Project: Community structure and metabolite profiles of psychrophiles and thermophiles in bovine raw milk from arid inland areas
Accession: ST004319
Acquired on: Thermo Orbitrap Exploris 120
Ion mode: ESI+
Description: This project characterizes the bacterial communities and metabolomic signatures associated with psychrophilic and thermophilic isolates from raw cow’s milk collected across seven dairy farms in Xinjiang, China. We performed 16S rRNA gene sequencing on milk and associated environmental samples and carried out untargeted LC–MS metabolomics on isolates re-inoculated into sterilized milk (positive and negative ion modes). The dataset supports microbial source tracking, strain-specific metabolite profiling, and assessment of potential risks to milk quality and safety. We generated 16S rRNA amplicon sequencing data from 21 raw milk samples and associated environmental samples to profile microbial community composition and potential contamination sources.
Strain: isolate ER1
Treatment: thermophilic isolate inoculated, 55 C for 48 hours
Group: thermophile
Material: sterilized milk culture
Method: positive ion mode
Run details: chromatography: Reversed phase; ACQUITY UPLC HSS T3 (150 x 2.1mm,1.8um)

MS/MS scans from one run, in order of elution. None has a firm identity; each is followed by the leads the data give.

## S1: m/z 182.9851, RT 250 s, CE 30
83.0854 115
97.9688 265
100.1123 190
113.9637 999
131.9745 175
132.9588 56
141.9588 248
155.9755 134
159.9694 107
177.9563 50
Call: Reads as inorganic or metal-containing ion. Confidence 0.80. The spectrum may be mixed.

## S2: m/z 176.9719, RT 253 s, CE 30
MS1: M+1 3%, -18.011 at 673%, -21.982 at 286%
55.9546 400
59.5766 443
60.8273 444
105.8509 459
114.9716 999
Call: Reads as inorganic or metal-containing ion. This scan alone may not settle the call. Confidence 0.78.

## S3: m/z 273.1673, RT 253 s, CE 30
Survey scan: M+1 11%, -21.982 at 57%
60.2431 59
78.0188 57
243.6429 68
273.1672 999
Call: Best ion formula, uncertain: C12H26NaO5+. Another ion of the same compound would help confirm this.

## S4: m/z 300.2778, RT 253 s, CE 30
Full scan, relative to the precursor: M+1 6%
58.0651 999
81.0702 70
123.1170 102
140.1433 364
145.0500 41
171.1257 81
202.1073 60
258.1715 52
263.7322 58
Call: Reads as multiply charged ion. Another ion of the same compound would help confirm this. Confidence 0.90.

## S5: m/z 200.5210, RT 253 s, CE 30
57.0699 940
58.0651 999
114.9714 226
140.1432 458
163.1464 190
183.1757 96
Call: No confident match or formula. The spectrum may be mixed.

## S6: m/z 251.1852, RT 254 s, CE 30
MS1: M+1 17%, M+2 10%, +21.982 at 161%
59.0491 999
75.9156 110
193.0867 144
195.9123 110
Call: Best ion formula, uncertain: C12H27O5+. Confidence 0.79.
Assigned peaks: m/z 59.0491 C3H7O+
Candidates for C12H26O5 [M+H]+, with the chance of each: 41% Tetrapropylene glycol, CC(O)COC(C)COC(C)COC(C)CO | 4% CC(O)COC(C)COCC(C)OCC(C)O | 55% not listed

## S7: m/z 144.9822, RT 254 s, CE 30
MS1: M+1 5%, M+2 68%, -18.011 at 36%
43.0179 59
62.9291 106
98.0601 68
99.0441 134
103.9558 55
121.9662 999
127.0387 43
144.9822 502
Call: Reads as inorganic or metal-containing ion. This scan alone may not settle the call. Confidence 0.78.

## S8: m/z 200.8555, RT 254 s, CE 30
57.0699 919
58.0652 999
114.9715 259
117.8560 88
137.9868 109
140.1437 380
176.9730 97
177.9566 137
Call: No confident match or formula. The spectrum may be mixed.
